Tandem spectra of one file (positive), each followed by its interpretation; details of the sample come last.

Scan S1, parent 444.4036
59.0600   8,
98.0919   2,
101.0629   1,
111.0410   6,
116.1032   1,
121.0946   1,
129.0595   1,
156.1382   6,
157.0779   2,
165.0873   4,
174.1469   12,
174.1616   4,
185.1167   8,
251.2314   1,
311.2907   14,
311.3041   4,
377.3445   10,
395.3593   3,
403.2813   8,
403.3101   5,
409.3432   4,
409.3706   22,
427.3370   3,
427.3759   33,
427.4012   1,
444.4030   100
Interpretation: Precursor loses NH3 to 427.3759. Small ions: 59.0600 C2H7N2+. Elutes at 276 s.

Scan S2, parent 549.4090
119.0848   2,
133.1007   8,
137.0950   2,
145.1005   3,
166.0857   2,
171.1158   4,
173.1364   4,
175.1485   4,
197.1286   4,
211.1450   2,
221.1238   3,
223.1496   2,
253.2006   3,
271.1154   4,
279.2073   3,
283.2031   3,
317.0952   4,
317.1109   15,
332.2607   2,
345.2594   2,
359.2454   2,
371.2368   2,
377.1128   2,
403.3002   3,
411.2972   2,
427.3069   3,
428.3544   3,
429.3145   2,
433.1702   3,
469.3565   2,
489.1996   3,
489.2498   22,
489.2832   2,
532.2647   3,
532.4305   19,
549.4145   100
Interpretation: Small ions: 145.1005 C11H13+, 133.1007 C10H13+, 119.0848 C9H11+. Elutes at 276 s.

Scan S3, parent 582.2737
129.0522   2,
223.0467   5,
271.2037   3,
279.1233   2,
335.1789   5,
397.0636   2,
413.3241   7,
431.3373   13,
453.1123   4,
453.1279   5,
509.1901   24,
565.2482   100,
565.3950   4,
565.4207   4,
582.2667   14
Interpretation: Best ion formula, uncertain: C29H46NO7P2+. Elutes at 280 s.
Assigned peaks: 335.1789 C26H23+; 431.3373 C27H45NO3+•; 565.2482 C29H43O7P2+

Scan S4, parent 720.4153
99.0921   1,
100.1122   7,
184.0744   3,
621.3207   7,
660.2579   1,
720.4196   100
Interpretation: Small ions: 100.1122 C6H14N+, 99.0921 C5H11N2+. Elutes at 282 s.

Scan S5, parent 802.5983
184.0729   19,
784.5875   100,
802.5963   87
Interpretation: Probably PC 36:2;O, C44H84NO9P, as [M+H]+. This scan alone may not settle the call. Elutes at 310 s.
Assigned peaks: 184.0729 C5H15NO4P+; 784.5875 C44H83NO8P+; 802.5963 precursor

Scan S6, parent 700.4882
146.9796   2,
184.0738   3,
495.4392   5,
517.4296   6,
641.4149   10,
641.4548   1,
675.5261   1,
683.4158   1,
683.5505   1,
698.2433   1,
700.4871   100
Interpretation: Tentatively the lipid PC 28:0 (C36H72NO8P, [M+Na]+). Elutes at 316 s.
Assigned peaks: 641.4149 C33H63NaO8P+; 700.4871 precursor

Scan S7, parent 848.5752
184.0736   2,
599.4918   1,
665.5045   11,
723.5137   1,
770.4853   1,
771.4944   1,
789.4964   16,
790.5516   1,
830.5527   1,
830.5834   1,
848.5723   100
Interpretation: Ion formula C46H84NNaO9P+; adduct and structure open. Elutes at 317 s.

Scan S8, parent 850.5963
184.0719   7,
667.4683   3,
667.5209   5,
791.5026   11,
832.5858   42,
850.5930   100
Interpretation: Probably PC 40:6;O, C48H84NO9P, as [M+H]+. Elutes at 320 s.
Assigned peaks: 667.4683 C38H68O7P+; 667.5209 C43H72O3P+; 832.5858 C48H83NO8P+; 850.5930 precursor

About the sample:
Run type: pooled QC
Method: reversed-phase LC-MS positive mode QTOF
Dataset: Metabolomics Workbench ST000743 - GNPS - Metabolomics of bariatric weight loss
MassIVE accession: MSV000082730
